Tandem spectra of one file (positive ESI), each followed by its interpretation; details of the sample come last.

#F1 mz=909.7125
67.054 221 C5H7+
81.070 286 C6H9+
93.070 119 C7H9+
95.085 251 C7H11+
133.101 115 C10H13+
275.200 155 C18H27O2+
410.161 260
482.218 291
500.228 142
613.480 135
629.473 144 C37H66NaO6+
653.477 126
839.448 143
909.711 999 precursor
Ion formula C55H98NaO8+; adduct and structure open. A better scan would help confirm this. Estimated probability 0.91. It comes off at 648 s.

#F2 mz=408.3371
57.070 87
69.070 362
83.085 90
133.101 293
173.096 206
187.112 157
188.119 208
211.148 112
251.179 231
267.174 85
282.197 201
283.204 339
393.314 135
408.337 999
Fragments with one fitting formula: 133.101 C10H13+, 83.085 C6H11+, 69.070 C5H9+, 57.070 C4H9+. It comes off at 649 s.

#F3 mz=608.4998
58.065 26 C3H8N+
100.112 25 C6H14N+
114.055 54 C5H8NO2+
157.097 50
175.107 16
194.117 118 C11H16NO2+
213.159 15
271.165 18
303.228 16 C18H32NaO2+
306.279 32 C20H36NO+
328.260 41 C20H35NNaO+
453.306 87
481.301 80
608.499 999 precursor
Tentative composition C38H67NNaO3+. Estimated probability 0.52. It comes off at 649 s.
Possible structures for C38H67NO3 [M+Na]+ (probability): 13% CCCCCC=CCC=CCCCCCCCC(=O)NCCOC(=O)CCCCCCCC=CCC=CCCCCC (in silico); 87% not listed

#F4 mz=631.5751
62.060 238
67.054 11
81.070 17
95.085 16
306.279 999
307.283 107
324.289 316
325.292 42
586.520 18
Ranked ion formulas (unconfirmed): C40H75N2O3+ 0.76. If right, neutral C40H74N2O3, [M+H]+. Under C40H75N2O3+: peaks explained: 324.289 C20H38NO2+, 306.279 C20H36NO+, 62.060 C2H8NO+. It comes off at 649 s.

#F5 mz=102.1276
56.050 42
57.070 83 C4H9+ (C2H7N lost)
58.065 54 C3H8N+ (C3H8 lost)
59.061 125
60.044 10
60.056 7
60.064 17
72.081 21 C4H10N+ (C2H6 lost)
74.060 10
74.096 110 C4H12N+ (C2H4 lost)
84.081 30
85.028 14
85.065 8
102.128 999 precursor
Ion formula C6H16N+; adduct and structure open. Estimated probability 1.00. It comes off at 650 s.

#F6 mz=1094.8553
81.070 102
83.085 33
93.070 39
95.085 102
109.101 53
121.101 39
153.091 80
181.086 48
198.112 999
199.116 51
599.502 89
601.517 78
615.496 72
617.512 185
Fragments with one fitting formula: 109.101 C8H13+, 95.085 C7H11+, 81.070 C6H9+. It comes off at 650 s.

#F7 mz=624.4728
57.070 59 C4H9+
59.049 60 C3H7O+
81.070 68 C6H9+
102.091 211 C5H12NO+
109.101 52 C8H13+
123.117 238 C9H15+
133.910 53
367.356 242 C24H47O2+
396.345 59
419.983 53
424.415 505 C27H54NO2+
455.197 86
456.200 119
624.472 999 precursor
Tentative composition C38H67KNO3+. This ion alone may not settle the call. Estimated probability 0.53. It comes off at 651 s.

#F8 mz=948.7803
67.054 717 C5H7+
69.070 408 C5H9+
81.070 999 C6H9+
83.085 476 C6H11+
93.070 410 C7H9+
95.085 820 C7H11+
109.101 740 C8H13+
121.101 434 C9H13+
135.117 388 C10H15+
491.372 561 C30H51O5+
493.387 581 C30H53O5+
533.420 411 C33H57O5+
601.518 990 C39H69O4+
615.496 378 C39H67O5+
Tentative composition C57H106NO9+. It comes off at 652 s.

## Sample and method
Organism or sample type: Alternaria
MS platform: Q Exactive
Time: 3 weeks
Extract: ethyl acetate
Method: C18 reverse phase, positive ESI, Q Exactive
Material: fungal culture extract
Study: Chemical and Genetic Fungal Diversity
Tags: LCMS, ALTERNARIA
